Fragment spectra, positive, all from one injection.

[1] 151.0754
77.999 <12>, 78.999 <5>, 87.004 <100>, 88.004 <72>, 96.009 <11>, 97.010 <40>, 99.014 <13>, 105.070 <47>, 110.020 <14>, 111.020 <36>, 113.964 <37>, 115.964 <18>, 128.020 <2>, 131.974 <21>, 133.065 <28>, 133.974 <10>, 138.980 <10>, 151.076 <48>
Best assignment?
Neutral losses: H2O to 133.065, CH2O2 to 105.070. It comes off at 2.5 min.

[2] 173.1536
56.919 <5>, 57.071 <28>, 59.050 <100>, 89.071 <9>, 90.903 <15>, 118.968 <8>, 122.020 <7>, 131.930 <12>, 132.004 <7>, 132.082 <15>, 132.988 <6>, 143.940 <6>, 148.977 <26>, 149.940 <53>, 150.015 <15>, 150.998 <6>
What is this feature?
Unknown. It comes off at 2.5 min.

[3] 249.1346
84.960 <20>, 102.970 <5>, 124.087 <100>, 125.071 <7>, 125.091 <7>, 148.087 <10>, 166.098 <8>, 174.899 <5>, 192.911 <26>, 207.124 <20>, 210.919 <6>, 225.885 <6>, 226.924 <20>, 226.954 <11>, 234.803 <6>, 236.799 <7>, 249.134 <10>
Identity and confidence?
Neutral losses: C2H2O to 207.124. Tentative formulas, best first: C12H17N4O2+ 0.12. It comes off at 2.0 min.

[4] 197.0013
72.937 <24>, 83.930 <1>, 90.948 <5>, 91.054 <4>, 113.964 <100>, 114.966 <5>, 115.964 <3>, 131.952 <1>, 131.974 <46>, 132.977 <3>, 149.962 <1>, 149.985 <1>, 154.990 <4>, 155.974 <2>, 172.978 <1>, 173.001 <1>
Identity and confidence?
Reads as inorganic or metal-containing ion. Confidence 0.80. It comes off at 2.1 min.

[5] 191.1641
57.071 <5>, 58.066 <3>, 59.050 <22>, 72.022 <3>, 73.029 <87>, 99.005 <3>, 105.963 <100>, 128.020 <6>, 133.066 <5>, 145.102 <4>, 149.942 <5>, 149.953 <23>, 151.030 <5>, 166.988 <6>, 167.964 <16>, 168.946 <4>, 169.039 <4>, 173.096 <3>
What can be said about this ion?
Ion formula probably C10H23O3+. The call may need more than this one scan. Much of the strong signal is not assigned to this ion. It comes off at 2.2 min.

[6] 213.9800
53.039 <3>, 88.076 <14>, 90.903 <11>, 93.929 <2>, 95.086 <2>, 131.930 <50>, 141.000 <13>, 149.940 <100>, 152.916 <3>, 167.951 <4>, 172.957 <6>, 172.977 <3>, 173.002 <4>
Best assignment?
Reads as inorganic or metal-containing ion. Confidence 0.80. It comes off at 2.2 min.

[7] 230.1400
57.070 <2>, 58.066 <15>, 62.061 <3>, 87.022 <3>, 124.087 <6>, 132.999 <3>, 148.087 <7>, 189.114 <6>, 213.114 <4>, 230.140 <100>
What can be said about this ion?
Neutral losses: NH3 to 213.114. Ion formula probably C12H16N5+. The call may need more than this one scan. Confidence 0.74. It comes off at 2.4 min.

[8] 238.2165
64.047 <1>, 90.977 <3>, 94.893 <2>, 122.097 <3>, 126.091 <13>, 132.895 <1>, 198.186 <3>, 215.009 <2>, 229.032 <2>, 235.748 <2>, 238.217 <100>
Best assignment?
Ion formula probably C15H28NO+. Confidence 0.52. It comes off at 2.4 min.

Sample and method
MS platform: Q Exactive
Run type: blank
Title: ONR Primary - Rat - fecal
